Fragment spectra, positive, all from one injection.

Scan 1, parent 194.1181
58.066 18 C3H8N+
83.930 4
89.060 7
105.034 8 C7H5O+ (loss of C4H11NO)
109.959 3
113.964 4
119.951 3
126.972 5
130.017 8
131.951 6
135.044 59 C8H7O2+ (loss of C3H9N)
136.048 3
141.971 3
149.060 3 C9H9O2+ (loss of C2H7N)
149.962 7
170.973 3
172.978 7
194.118 100 precursor
Annotation: Tentative composition C11H16NO2+. Observed at 2.6 min.
Chance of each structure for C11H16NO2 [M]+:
  0.39 (3-carboxyphenyl)methyl-trimethylazanium, C[N+](C)(C)Cc1cccc(C(=O)O)c1
  0.05 (4-carboxyphenyl)methyl-trimethylazanium, C[N+](C)(C)Cc1ccc(C(=O)O)cc1
  0.56 not listed

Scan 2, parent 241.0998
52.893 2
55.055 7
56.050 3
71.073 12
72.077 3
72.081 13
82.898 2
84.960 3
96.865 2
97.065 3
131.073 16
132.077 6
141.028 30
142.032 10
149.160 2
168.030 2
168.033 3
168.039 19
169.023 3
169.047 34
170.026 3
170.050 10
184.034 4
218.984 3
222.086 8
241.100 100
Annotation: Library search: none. Formula: undetermined. Low-mass fragments fit 97.065 C6H9O+, 72.081 C4H10N+, 56.050 C3H6N+, 55.055 C4H7+. Observed at 2.7 min.

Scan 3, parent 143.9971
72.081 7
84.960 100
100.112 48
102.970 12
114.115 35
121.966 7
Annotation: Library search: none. Formula: undetermined. Observed at 2.7 min.

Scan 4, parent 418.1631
90.977 9
91.893 4
168.058 100 C9H11ClN+
169.061 10
170.055 16
186.068 22 C9H13ClNO+
362.100 11 C15H21ClNO7+ (loss of C4H8)
418.163 10 precursor
Annotation: Likely CC(NC(C)(C)C)C(OC1OC(C(=O)O)C(O)C(O)C1O)c1cccc(Cl)c1 or a close isomer (C19H28ClNO7, [M+H]+). Likely class: Organooxygen compounds. Observed at 2.7 min.
Chance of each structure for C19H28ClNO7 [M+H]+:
  0.73 CC(NC(C)(C)C)C(OC1OC(C(=O)O)C(O)C(O)C1O)c1cccc(Cl)c1
  0.05 CC(C(O)c1cccc(Cl)c1)N(C1OC(C(=O)O)C(O)C(O)C1O)C(C)(C)C
  0.22 not listed

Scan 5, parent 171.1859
72.081 8 C4H10N+ (loss of C6H13N)
86.097 6 C5H12N+ (loss of C5H11N)
88.953 17
89.071 4
100.112 100 C6H14N+ (loss of C4H9N)
101.116 4
109.101 4
111.081 5
113.107 7 C6H13N2+ (loss of C4H10)
128.144 6 C8H18N+ (loss of C2H5N)
130.967 11
142.147 27
143.150 4
148.977 12
171.186 9 precursor
Annotation: Likely formula C10H22N2 ([M+H]+, ion C10H23N2+). Observed at 2.7 min.
Chance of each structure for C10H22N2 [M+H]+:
  0.17 N,N,N',N'-tetraethylethene-1,2-diamine, CCN(C=CN(CC)CC)CC
  0.83 not listed

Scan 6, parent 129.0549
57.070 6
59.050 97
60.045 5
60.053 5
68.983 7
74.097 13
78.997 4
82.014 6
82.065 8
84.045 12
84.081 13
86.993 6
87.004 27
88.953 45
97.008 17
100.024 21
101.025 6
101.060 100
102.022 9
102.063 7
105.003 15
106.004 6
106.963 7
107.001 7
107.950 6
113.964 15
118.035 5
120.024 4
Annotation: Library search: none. Formula: undetermined. Mass differences fit CO to 101.060. Low-mass fragments fit 101.060 C5H9O2+, 84.045 C4H6NO+, 59.050 C3H7O+, 57.070 C4H9+. Observed at 2.8 min.

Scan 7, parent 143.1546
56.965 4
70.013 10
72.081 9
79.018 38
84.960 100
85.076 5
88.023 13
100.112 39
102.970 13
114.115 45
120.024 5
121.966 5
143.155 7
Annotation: Likely formula C8H18N2 ([M+H]+, ion C8H19N2+). Much of the strong signal is not assigned to this ion. Observed at 2.8 min.

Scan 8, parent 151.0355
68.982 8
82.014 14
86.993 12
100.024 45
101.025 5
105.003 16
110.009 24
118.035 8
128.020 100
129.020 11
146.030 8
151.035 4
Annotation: Probably not a sample metabolite as such: magnesium adduct ion, MgC5H7N2O2+. Observed at 2.8 min.

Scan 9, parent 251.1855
57.034 6 C3H5O+
58.066 4
59.050 100 C3H7O+
80.948 8
86.097 5
93.938 4
117.091 16 C6H13O2+
191.105 13
Annotation: Likely formula C12H26O5 ([M+H]+, ion C12H27O5+). This scan alone may not settle the call. Observed at 2.8 min.
Chance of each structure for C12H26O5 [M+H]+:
  0.47 Tetrapropylene glycol, CC(O)COC(C)COC(C)COC(C)CO
  0.05 CC(O)COC(C)COCC(C)OCC(C)O
  0.05 1-[2-[2-(2-hydroxypropoxy)propoxy]propoxy]propan-2-ol, CC(O)COCC(C)OCC(C)OCC(C)O
  0.04 CC(O)COCC(C)OC(C)COCC(C)O
  0.39 not listed

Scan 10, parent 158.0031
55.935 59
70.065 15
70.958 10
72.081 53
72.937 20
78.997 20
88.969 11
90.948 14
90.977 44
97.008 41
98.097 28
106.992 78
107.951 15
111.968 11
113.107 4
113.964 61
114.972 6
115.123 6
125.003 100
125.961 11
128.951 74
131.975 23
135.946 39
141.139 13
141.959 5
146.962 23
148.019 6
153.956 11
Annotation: Likely inorganic or metal-containing ion. This scan alone may not settle the call. Observed at 2.8 min.

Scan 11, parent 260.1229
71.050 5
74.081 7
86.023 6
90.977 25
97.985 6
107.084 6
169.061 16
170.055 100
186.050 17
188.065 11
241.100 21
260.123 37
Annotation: Tentative composition C13H21ClNO2+. What was isolated is the M+2 isotope of that ion. Observed at 2.8 min.

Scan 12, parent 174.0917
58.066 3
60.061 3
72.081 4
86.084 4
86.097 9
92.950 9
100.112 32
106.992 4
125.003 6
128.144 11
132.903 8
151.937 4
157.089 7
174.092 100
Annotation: Tentative composition C11H12NO+. This scan alone may not settle the call. Observed at 2.8 min.

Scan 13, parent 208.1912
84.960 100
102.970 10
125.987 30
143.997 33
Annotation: Tentative composition C10H26NO3+. The call may need more than this one scan. Much of the strong signal is not assigned to this ion. Observed at 2.8 min.

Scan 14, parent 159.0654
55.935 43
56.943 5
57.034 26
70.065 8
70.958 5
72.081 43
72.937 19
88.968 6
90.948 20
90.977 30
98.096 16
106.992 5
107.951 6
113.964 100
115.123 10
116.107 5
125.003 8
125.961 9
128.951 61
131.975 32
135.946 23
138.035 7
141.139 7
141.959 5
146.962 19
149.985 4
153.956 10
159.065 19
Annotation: Ion formula C7H11O4+; adduct and structure open. This scan alone may not settle the call. Much of the strong signal is not assigned to this ion. Observed at 2.9 min.

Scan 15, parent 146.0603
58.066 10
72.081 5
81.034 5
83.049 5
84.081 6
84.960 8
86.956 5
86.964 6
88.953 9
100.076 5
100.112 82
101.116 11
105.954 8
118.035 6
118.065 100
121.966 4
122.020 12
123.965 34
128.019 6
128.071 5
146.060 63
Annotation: Ion formula C9H8NO+; adduct and structure open. Observed at 2.9 min.

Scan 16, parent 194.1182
58.066 22 C3H8N+
83.930 6
85.946 3
89.060 7
91.890 3
91.892 3
107.049 3 C7H7O+ (loss of C4H9NO)
113.964 3
119.951 3
126.128 3
130.017 12
131.951 8
135.044 63 C8H7O2+ (loss of C3H9N)
135.117 7 C10H15+ (loss of CHNO2)
136.048 6
138.066 3
149.060 3 C9H9O2+ (loss of C2H7N)
149.962 9
152.947 3
172.978 3
194.118 100 precursor
Annotation: Tentative composition C11H16NO2+. Observed at 2.9 min.
Chance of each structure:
  0.34 (3-carboxyphenyl)methyl-trimethylazanium, C[N+](C)(C)Cc1cccc(C(=O)O)c1 as [M]+
  0.12 (4-carboxyphenyl)methyl-trimethylazanium, C[N+](C)(C)Cc1ccc(C(=O)O)cc1 as [M]+
  0.05 1,3-Benzodioxolylbutanamine, CCC(N)Cc1ccc2c(c1)OCO2 as [M+H]+
  0.49 not listed

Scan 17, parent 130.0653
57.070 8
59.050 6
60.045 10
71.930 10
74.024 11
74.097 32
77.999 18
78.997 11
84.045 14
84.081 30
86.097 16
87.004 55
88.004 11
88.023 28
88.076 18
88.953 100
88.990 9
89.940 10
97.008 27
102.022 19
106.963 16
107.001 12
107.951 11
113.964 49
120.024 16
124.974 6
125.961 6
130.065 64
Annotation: Tentative composition C9H8N+. Another ion of the same compound would help confirm this. Much of the strong signal is not assigned to this ion. Observed at 3.0 min.

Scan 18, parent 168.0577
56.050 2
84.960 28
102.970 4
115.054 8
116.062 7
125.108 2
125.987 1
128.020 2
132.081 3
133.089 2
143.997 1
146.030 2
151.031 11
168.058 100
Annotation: Ion formula C9H11ClN+; adduct and structure open. Another ion of the same compound would help confirm this. Observed at 3.0 min.

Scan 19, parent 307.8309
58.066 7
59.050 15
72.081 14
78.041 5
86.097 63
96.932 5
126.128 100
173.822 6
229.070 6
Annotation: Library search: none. Formula: undetermined. Low-mass fragments fit 86.097 C5H12N+, 72.081 C4H10N+, 59.050 C3H7O+, 58.066 C3H8N+. Commonly read as 86.097 (leucine or isoleucine immonium), though other structures fit. Observed at 3.1 min.

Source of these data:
Source: Homo sapiens
MS platform: Q Exactive
Material: serum
Study: U19 T1000 Serum Untargeted Metabolomics
